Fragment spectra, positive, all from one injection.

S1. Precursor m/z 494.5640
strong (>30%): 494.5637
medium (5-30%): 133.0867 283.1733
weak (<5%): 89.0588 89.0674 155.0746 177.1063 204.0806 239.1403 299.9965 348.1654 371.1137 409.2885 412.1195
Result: No confident formula. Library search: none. Observed at 7.3 min.

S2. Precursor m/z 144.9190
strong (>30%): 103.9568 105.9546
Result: Reads as inorganic or metal-containing ion. Observed at 7.4 min.

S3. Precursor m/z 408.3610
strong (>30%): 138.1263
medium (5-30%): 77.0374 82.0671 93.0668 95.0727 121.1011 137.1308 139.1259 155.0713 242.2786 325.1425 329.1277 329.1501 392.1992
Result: No confident formula. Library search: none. Observed at 7.5 min.

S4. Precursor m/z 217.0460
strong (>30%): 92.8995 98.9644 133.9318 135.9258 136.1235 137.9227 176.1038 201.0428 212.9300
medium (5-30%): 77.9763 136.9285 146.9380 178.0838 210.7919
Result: Reads as inorganic or metal-containing ion. Observed at 7.5 min.

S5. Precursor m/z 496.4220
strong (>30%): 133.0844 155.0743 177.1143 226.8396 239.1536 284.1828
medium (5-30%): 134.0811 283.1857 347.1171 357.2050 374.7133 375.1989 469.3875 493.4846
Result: Best ion formula, uncertain: C26H58NO7+. Observed at 7.6 min.

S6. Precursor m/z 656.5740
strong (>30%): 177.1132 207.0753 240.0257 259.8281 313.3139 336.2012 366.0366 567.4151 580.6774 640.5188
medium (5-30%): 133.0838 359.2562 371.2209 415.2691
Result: No confident formula. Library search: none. Observed at 8.0 min.

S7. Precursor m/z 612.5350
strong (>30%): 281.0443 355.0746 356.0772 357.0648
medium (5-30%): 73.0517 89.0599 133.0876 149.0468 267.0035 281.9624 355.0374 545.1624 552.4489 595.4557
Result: No confident formula. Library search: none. Observed at 8.0 min.

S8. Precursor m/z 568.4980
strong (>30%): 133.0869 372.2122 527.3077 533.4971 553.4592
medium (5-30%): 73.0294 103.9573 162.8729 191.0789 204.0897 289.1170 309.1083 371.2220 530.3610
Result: Best ion formula, uncertain: C34H66NO5+. A better scan would help confirm this. Much of the strong signal is not assigned to this ion. Observed at 8.0 min.

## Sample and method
Mass spectrometer: Xevo TQ MS
Sample metadata: run type: blank
Project: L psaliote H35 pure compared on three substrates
Keywords: Hyperparasite fungi
Accession: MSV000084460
